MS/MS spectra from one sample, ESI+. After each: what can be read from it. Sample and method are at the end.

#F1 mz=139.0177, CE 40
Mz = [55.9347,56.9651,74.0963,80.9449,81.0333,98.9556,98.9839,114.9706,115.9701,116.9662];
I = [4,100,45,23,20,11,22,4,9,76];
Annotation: Probably not a sample metabolite as such: calcium adduct ion, CaC4H7N2O+. Estimated probability 0.55. RT 392 s.

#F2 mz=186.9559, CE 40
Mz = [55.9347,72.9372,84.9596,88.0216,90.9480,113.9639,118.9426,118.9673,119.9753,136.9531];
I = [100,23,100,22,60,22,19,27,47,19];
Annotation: Reads as inorganic or metal-containing ion. Estimated probability 0.80. RT 395 s.

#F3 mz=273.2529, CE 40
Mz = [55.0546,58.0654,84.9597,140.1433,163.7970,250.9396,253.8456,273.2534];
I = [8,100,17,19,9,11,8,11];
assignment = ["C4H7+","C3H8N+","","C9H18N+ (loss of C6H15NO2)","","","","precursor"]
Annotation: Best ion formula, uncertain: C15H33N2O2+. Estimated probability 0.76. RT 389 s.

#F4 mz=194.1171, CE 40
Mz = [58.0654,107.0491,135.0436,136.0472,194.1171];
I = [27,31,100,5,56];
assignment = ["C3H8N+ (loss of C8H8O2)","C7H7O+ (loss of C4H9NO)","C8H7O2+ (loss of C3H9N)","","precursor"]
Annotation: Tentatively (4-carboxyphenyl)methyl-trimethylazanium, C[N+](C)(C)Cc1ccc(C(=O)O)cc1 (C11H16NO2, [M]+). Estimated probability 0.57. RT 393 s.
Ranked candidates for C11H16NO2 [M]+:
  (4-carboxyphenyl)methyl-trimethylazanium, C[N+](C)(C)Cc1ccc(C(=O)O)cc1: 57%
  (3-carboxyphenyl)methyl-trimethylazanium, C[N+](C)(C)Cc1cccc(C(=O)O)c1: 6%
  something else: 37%

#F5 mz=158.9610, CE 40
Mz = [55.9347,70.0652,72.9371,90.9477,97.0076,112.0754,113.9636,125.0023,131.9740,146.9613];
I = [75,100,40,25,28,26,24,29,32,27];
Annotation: Probably not a sample metabolite as such: iron adduct ion, FeC3H5NO3+. Estimated probability 0.97. RT 394 s.

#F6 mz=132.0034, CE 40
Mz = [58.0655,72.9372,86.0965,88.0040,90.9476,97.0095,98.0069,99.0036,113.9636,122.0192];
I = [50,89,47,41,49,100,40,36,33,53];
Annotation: No annotation. The spectrum may be mixed. RT 397 s.

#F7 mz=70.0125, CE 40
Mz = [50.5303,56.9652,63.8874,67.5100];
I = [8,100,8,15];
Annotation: Reads as inorganic or metal-containing ion. This scan alone may not settle the call. Estimated probability 0.78. RT 393 s.

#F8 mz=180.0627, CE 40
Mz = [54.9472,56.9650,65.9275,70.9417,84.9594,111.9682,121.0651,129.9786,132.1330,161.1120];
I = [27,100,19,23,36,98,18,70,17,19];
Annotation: Composition C7H11NNaO3+; not identified further. This ion alone may not settle the call. Much of the strong signal is not assigned to this ion. RT 394 s.

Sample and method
Species: Canis lupus familiaris
Instrument: Thermo Q Exactive Orbitrap
Run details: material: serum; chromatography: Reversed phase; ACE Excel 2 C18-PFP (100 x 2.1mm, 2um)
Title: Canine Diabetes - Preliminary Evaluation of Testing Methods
